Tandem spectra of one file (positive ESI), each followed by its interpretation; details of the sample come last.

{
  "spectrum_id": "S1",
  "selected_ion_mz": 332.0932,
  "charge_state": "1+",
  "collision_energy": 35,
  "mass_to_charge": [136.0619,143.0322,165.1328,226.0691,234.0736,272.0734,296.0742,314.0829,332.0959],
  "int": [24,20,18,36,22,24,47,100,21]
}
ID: The ion is C11H19NNaO9+. Likely class: Organooxygen compounds. Observed at 6.3 min.
Peak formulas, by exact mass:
  143.0322: C4H8NaO4+
  226.0691: C8H13NNaO5+
  272.0734: C9H15NNaO7+ (loss of C2H4O2)
  332.0959: precursor

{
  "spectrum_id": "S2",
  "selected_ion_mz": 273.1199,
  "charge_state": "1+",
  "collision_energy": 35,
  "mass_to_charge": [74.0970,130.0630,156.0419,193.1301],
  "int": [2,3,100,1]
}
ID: Best ion formula, uncertain: C13H18N2NaO3+. This scan alone may not settle the call. Observed at 4.9 min.
Peak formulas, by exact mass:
  156.0419: C8H7NNaO+

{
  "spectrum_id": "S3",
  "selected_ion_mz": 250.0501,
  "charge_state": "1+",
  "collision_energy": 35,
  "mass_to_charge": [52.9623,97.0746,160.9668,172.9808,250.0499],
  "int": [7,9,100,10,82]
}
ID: Likely inorganic or metal-containing ion. Observed at 5.8 min.

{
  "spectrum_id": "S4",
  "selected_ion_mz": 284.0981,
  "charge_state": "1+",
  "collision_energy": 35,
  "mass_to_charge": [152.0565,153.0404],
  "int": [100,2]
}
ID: Tentatively Guanosine, Nc1nc2c(ncn2C2OC(CO)C(O)C2O)c(=O)[nH]1 or a related isomer (C10H13N5O5, [M+H]+). Likely class: Purine nucleosides. Observed at 5.8 min.
Peak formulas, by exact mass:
  152.0565: C5H6N5O+
Ranked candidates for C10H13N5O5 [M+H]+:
  Guanosine, Nc1nc2c(ncn2C2OC(CO)C(O)C2O)c(=O)[nH]1 (0.21)
  not listed (0.79)

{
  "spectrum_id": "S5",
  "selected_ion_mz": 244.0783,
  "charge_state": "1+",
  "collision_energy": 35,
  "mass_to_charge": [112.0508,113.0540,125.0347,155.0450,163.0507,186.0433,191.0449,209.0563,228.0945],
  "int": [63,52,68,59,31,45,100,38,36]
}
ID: Best ion formula, uncertain: C8H15NNaO6+. This ion alone may not settle the call. Some main peaks are unassigned, so the spectrum may be mixed. Observed at 5.4 min.

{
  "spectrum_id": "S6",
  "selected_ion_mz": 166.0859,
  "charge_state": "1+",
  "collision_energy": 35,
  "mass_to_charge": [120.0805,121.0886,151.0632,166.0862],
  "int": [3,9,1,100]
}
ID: Ion C9H12NO2+, likely [M+H]+ of C9H11NO2; structure open. Likely class: Pyridines and derivatives. Observed at 5.1 min.
Peak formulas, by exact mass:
  120.0805: C8H10N+ (loss of CH2O2)
  121.0886: C8H11N+•
  151.0632: C8H9NO2+•
  166.0862: precursor
Ranked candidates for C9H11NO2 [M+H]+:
  CC1=CC(=NO)C(C)=C(C)C1=O (0.19)
  2-methyl-2-pyridin-4-ylpropanoic acid, CC(C)(C(=O)O)c1ccncc1 (0.03)
  CC1=C(N2C=CCC2)C(=O)OC1 (in silico) (0.03)
  not listed (0.75)

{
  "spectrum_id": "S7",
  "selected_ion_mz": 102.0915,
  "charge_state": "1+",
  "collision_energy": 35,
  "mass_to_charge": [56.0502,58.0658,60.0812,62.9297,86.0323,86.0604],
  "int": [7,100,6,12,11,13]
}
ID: Best ion formula, uncertain: C5H12NO+. Observed at 6.0 min.
Peak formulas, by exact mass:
  56.0502: C3H6N+ (loss of C2H6O)
  58.0658: C3H8N+ (loss of C2H4O)
  60.0812: C3H10N+ (loss of C2H2O)
  86.0604: C4H8NO+ (loss of CH4)

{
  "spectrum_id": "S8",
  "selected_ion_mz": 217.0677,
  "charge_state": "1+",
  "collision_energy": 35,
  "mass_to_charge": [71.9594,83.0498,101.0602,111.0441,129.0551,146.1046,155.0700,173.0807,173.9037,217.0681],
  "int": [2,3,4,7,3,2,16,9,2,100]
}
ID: Best ion formula, uncertain: C7H14NaO6+. This spectrum alone may not be enough to confirm it. Observed at 5.3 min.

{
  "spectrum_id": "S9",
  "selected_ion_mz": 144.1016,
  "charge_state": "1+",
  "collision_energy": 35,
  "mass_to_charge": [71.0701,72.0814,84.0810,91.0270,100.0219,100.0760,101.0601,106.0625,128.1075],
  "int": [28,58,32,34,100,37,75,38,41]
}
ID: The ion is C7H14NO2+. Observed at 5.3 min.

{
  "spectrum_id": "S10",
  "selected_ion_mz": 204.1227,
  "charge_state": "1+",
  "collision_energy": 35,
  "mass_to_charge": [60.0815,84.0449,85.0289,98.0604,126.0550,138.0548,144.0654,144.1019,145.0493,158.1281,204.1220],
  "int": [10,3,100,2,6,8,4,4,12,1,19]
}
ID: Tentatively Acetylcarnitine, CC(=O)OC(CC(=O)O)C[N+](C)(C)C or a related isomer (C9H18NO4, [M]+). Likely class: Fatty Acyls. Observed at 5.2 min.
Peak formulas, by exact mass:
  60.0815: C3H10N+
  85.0289: C4H5O2+
  126.0550: C6H8NO2+ (loss of C3H10O2)
  138.0548: C7H8NO2+ (loss of C2H10O2)
  144.1019: C7H14NO2+ (loss of C2H4O2)
  145.0493: C6H9O4+ (loss of C3H9N)
  204.1220: precursor
Ranked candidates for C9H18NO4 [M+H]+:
  Acetylcarnitine, CC(=O)OC(CC(=O)O)C[N+](C)(C)C (0.30)
  not listed (0.70)

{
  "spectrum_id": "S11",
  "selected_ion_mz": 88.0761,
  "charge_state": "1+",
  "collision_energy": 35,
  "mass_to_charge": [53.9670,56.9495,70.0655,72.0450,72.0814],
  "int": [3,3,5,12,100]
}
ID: Low-mass fragments fit 72.0814 C4H10N+, 72.0450 C3H6NO+, 70.0655 C4H8N+. Observed at 5.1 min.

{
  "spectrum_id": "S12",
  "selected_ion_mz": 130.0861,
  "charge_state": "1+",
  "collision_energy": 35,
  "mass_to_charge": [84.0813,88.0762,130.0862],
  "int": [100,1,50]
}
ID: Ion C6H12NO2+, likely [M+H]+ of C6H11NO2; structure open. Observed at 5.4 min.
Peak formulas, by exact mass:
  84.0813: C5H10N+ (loss of CH2O2)
  130.0862: precursor
Ranked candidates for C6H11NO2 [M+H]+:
  cycloleucine, NC1(C(=O)O)CCCC1 (0.11)
  not listed (0.89)

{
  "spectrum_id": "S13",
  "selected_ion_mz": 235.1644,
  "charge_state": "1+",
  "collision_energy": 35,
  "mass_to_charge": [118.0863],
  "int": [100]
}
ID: The ion is C10H23N2O4+. This ion alone may not settle the call. Observed at 4.6 min.
Peak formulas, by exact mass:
  118.0863: C5H12NO2+

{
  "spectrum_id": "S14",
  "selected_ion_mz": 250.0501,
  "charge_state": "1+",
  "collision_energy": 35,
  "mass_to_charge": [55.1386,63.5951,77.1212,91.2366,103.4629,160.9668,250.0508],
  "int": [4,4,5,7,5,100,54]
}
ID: The ion is C7H17KNO4S+. This ion alone may not settle the call. Observed at 6.3 min.
Peak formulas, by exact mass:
  160.9668: C3H6KO3S+ (loss of C4H11NO)
  250.0508: precursor

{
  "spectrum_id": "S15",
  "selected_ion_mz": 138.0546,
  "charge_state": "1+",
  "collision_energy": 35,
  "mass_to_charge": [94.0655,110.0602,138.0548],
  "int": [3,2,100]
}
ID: The ion is C7H8NO2+. This scan alone may not settle the call. Observed at 5.0 min.
Peak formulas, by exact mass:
  94.0655: C6H8N+ (loss of CO2)
  110.0602: C6H8NO+ (loss of CO)
  138.0548: precursor

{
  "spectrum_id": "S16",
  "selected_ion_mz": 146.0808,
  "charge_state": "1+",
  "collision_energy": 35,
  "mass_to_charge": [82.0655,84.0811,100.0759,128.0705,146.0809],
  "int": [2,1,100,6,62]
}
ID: Ion C6H12NO3+, likely [M+H]+ of C6H11NO3; structure open. Observed at 5.9 min.
Peak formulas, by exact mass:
  100.0759: C5H10NO+ (loss of CH2O2)
  128.0705: C6H10NO2+ (loss of H2O)
  146.0809: precursor
Ranked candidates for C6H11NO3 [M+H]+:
  O=C(O)C1CCC(O)CN1 (0.19)
  CN1CC(O)CC1C(=O)O (0.07)
  not listed (0.74)

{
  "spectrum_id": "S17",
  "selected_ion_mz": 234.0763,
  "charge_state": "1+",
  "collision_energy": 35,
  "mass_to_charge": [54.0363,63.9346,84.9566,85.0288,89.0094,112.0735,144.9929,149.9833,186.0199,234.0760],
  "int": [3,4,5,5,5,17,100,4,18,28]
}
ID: [M+Na]+ of C7H17NO4S; best candidate, uncertain: C[N+](C)(CCO)CCCS(=O)(=O)[O-]. Likely class: Organic sulfonic acids and derivatives. Observed at 5.9 min.
Peak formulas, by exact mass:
  85.0288: C4H5O2+
  112.0735: C4H11NNaO+
  144.9929: C3H6NaO3S+ (loss of C4H11NO)
  149.9833: CH5NNaO4S+ (loss of C6H12)
  234.0760: precursor
Ranked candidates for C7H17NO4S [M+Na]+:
  C[N+](C)(CCO)CCCS(=O)(=O)[O-] (0.51)
  not listed (0.49)

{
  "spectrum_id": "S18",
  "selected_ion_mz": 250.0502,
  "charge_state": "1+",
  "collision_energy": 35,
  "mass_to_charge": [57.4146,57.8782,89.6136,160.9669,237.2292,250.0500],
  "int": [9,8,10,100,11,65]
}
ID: The ion is C7H17KNO4S+. This ion alone may not settle the call. Observed at 5.4 min.
Peak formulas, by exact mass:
  160.9669: C3H6KO3S+ (loss of C4H11NO)
  250.0500: precursor

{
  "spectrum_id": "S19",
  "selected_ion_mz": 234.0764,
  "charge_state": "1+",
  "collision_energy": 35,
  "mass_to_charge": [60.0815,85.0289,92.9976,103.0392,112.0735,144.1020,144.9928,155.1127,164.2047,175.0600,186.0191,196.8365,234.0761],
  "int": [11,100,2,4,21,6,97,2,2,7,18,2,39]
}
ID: Ion C7H17NNaO4S+, likely [M+Na]+ of C7H17NO4S; structure open. Observed at 5.5 min.
Peak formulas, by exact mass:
  60.0815: C3H10N+
  85.0289: C4H5O2+
  112.0735: C4H11NNaO+
  144.1020: C7H14NO2+ (loss of H3NaO2S)
  144.9928: C3H6NaO3S+ (loss of C4H11NO)
  234.0761: precursor
Ranked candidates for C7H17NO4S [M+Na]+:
  C[N+](C)(CCO)CCCS(=O)(=O)[O-] (0.33)
  not listed (0.67)

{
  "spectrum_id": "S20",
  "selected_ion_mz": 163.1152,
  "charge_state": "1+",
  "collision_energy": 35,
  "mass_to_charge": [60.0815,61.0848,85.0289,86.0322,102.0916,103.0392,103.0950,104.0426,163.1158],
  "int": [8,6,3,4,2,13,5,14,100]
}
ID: The ion is C7H16NO3+. What was isolated is the M+1 isotope of that ion. Observed at 6.0 min.

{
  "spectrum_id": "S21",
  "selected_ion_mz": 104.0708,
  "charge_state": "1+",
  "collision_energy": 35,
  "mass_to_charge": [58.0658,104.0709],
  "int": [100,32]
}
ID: Ion C4H10NO2+, likely [M+H]+ of C4H9NO2; structure open. This scan alone may not settle the call. Observed at 5.3 min.
Peak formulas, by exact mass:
  58.0658: C3H8N+ (loss of CH2O2)
  104.0709: precursor
Ranked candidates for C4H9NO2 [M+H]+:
  2-aminobutyric acid, CCC(N)C(=O)O (0.07)
  3-aminoisobutanoic acid, CC(CN)C(=O)O (0.05)
  N-Methyl-alanine, CNC(C)C(=O)O (0.03)
  not listed (0.85)

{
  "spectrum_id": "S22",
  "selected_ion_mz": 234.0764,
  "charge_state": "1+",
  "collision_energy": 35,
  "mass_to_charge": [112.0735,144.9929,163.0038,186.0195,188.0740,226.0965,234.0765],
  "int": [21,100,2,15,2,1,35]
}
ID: [M+Na]+ of C7H17NO4S; best candidate, uncertain: C[N+](C)(CCO)CCCS(=O)(=O)[O-]. Likely class: Organic sulfonic acids and derivatives. Observed at 5.1 min.
Peak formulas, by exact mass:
  112.0735: C4H11NNaO+
  144.9929: C3H6NaO3S+ (loss of C4H11NO)
  234.0765: precursor
Ranked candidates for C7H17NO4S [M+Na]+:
  C[N+](C)(CCO)CCCS(=O)(=O)[O-] (0.53)
  not listed (0.47)

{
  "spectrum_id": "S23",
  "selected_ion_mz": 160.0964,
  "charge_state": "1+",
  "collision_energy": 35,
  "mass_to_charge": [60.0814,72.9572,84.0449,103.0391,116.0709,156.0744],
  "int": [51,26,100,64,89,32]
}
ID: Ion C7H14NO3+, likely [M+H]+ of C7H13NO3; structure open. Observed at 5.3 min.
Peak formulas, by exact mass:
  60.0814: C3H10N+
  84.0449: C4H6NO+ (loss of C3H8O2)
  103.0391: C4H7O3+ (loss of C3H7N)
  116.0709: C5H10NO2+ (loss of C2H4O)

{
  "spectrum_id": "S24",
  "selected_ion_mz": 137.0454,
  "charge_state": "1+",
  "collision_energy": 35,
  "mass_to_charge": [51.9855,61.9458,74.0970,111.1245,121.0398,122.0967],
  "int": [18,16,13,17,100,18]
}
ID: Best ion formula, uncertain: C5H5N4O+. Some main peaks are unassigned, so the spectrum may be mixed. Observed at 4.6 min.

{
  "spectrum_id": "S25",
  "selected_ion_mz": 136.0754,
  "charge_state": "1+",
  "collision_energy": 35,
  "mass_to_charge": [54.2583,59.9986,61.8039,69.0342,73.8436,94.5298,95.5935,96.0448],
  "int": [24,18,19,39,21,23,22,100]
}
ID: Best ion formula, uncertain: C8H10NO+. Possibly formed in the source. Observed at 5.8 min.
Peak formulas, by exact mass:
  69.0342: C4H5O+ (loss of C4H5N)
  96.0448: C5H6NO+ (loss of C3H4)

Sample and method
Sample origin: Mus musculus
MS platform: Thermo Q Exactive Orbitrap
Method: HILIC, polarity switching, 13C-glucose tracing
Material: placenta
Genotype: wild type
Run details: chromatography: HILIC; SeQuant ZIC-HILIC (150 x 2.1mm,5um)
Study: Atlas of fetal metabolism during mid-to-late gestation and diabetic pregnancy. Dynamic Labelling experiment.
